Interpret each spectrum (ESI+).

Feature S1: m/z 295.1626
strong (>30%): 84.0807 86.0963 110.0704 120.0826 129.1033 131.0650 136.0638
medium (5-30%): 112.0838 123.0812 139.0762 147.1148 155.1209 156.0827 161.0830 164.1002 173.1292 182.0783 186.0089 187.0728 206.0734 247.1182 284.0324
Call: Fragments with one fitting formula: 129.1033 C6H13N2O+, 123.0812 C8H11O+, 86.0963 C5H12N+, 84.0807 C5H10N+. Possible markers: 86.0963 (leucine or isoleucine immonium), 84.0807 (lysine or pipecolate immonium). Eluted at 2.0 min.

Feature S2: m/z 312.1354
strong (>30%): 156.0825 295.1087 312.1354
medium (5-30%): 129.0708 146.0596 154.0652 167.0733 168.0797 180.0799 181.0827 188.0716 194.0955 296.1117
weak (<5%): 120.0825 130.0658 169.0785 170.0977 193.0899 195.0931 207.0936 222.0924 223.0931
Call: Ion C17H18N3O3+, likely [M+H]+ of C17H17N3O3; structure open. A better scan would help confirm this. Eluted at 2.9 min.
Peak assignments: 312.1354: precursor; 295.1087: C17H15N2O3+ loss of NH3; 222.0924: C15H12NO+ loss of C2H6N2O2; 195.0931: C13H11N2+ loss of C4H7NO3; 193.0899: C14H11N+•; 188.0716: C11H10NO2+ loss of C6H8N2O; 170.0977: C12H12N+ loss of C5H6N2O3; 167.0733: C12H9N+•; 154.0652: C11H8N+ loss of C6H10N2O3; 146.0596: C9H8NO+ loss of C8H10N2O2; 130.0658: C9H8N+ loss of C8H10N2O3; 129.0708: C10H9+ loss of C7H9N3O3

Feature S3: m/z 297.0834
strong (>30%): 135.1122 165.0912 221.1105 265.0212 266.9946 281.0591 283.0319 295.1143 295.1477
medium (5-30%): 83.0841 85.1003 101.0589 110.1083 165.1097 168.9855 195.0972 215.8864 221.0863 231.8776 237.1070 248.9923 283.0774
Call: Ion formula probably C12H13F3N2NaO2+. A better scan would help confirm this. Some main peaks are unassigned, so the spectrum may be mixed. Eluted at 7.2 min.

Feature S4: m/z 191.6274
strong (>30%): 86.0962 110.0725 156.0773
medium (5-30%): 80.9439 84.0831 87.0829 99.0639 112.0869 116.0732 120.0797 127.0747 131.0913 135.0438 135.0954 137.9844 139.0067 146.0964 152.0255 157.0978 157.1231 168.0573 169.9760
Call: No annotation. Eluted at 0.9 min.

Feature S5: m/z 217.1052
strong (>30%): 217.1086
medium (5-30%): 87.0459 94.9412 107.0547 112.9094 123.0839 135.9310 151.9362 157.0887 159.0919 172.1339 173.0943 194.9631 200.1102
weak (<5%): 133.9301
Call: No annotation. Eluted at 7.2 min.

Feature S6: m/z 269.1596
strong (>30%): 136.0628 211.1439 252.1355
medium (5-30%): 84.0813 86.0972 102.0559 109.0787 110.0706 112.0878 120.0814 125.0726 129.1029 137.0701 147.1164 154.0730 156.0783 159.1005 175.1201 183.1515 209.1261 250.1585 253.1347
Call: Fragments with one fitting formula: 129.1029 C6H13N2O+, 120.0814 C8H10N+, 102.0559 C4H8NO2+, 86.0972 C5H12N+, 84.0813 C5H10N+. Possible markers: 120.0814 (phenylalanine immonium), 84.0813 (lysine or pipecolate immonium). Eluted at 1.0 min.

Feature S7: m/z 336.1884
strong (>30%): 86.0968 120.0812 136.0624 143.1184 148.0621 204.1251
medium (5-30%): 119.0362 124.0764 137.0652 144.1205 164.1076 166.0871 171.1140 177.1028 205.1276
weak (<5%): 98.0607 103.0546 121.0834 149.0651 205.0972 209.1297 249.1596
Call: Ranked ion formulas (unconfirmed): C12H26N5O6+ (score 0.15, explains 88%). Fragments with one fitting formula: 164.1076 C10H14NO+, 143.1184 C7H15N2O+, 124.0764 C7H10NO+, 120.0812 C8H10N+, 86.0968 C5H12N+. Possible markers: 120.0812 (phenylalanine immonium), 86.0968 (leucine or isoleucine immonium). Eluted at 2.7 min.

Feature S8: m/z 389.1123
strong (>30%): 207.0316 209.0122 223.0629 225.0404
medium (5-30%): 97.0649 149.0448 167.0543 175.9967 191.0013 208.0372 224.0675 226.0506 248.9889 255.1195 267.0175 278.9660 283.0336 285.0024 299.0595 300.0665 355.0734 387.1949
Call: Ion formula probably C20H16F3N2O3+. A better scan would help confirm this. Eluted at 7.4 min.
Peak assignments: 255.1195: C17H16FO+ loss of C3F2N2O2; 226.0506: C13H8NO3+ loss of C7H8F3N; 225.0404: C11H6F3NO+•; 175.9967: C6HF3NO2+; 167.0543: C9H7F2N+•; 97.0649: C6H9O+
Ranked candidates for C20H17F3N2O4 [M+H-H2O]+: floctafenine, O=C(OCC(O)CO)c1ccccc1Nc1ccnc2c(C(F)(F)F)cccc12, p=18%; not listed, p=82%

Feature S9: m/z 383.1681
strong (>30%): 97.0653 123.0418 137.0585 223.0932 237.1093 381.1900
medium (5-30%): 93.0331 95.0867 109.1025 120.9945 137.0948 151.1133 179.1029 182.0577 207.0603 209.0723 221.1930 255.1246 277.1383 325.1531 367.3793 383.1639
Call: Precursor loses C6H10O4 to 237.1093. Fragments with one fitting formula: 97.0653 C6H9O+, 95.0867 C7H11+. Eluted at 6.5 min.

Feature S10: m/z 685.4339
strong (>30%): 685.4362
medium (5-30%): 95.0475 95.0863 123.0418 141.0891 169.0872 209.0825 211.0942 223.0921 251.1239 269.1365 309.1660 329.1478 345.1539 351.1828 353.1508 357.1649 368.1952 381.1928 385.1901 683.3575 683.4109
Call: Ion formula probably C42H63NaO4P+. This ion alone may not settle the call. Eluted at 8.4 min.

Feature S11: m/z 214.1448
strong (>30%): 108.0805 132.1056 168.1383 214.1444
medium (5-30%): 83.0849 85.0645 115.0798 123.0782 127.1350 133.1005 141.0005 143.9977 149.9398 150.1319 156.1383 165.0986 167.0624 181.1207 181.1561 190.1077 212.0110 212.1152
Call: Ion C11H20NO3+, likely [M+H]+ of C11H19NO3; structure open. Some main peaks are unassigned, so the spectrum may be mixed. Eluted at 3.1 min.

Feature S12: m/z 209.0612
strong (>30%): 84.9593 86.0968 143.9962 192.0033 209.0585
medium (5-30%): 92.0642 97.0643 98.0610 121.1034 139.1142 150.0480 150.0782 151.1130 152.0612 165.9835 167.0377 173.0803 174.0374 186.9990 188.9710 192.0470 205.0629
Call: Fragments with one fitting formula: 98.0610 C5H8NO+, 86.0968 C5H12N+. Possible markers: 86.0968 (leucine or isoleucine immonium). Eluted at 3.8 min.

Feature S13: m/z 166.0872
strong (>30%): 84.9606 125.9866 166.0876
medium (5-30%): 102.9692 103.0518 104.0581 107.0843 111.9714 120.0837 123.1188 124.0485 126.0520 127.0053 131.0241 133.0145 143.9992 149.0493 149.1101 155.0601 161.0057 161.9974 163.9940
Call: Ion formula C9H12NO2+; adduct and structure open. A better scan would help confirm this. Some main peaks are unassigned, so the spectrum may be mixed. Eluted at 3.1 min.

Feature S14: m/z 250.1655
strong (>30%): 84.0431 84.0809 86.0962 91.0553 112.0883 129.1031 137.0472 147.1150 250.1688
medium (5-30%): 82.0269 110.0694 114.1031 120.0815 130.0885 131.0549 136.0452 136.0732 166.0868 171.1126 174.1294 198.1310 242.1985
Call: Fragments with one fitting formula: 129.1031 C6H13N2O+, 86.0962 C5H12N+, 84.0809 C5H10N+. Possible markers: 86.0962 (leucine or isoleucine immonium), 84.0809 (lysine or pipecolate immonium). Eluted at 0.8 min.

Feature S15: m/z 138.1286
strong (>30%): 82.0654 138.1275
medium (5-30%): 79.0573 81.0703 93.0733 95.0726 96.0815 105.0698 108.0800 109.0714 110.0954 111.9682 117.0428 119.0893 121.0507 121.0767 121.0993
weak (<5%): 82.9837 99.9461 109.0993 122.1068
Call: Ion formula C9H16N+; adduct and structure open. A better scan would help confirm this. Eluted at 3.7 min.

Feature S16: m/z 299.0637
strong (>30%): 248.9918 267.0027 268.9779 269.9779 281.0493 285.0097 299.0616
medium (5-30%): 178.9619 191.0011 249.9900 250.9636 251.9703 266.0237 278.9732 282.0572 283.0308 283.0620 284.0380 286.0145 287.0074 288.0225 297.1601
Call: Unassigned. Eluted at 5.9 min.

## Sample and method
Species: Eggerthella lenta
Instrument: maXis
Preparation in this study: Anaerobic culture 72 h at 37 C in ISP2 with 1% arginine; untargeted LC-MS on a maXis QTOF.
Sample: strain: Valencia; medium: ISP2 with 1% arginine; time: 72 h; setting: anaerobic, 37 C; method: maXis
Title: UCSF E lenta cultures of 30 isolates
Keywords: culture
Repository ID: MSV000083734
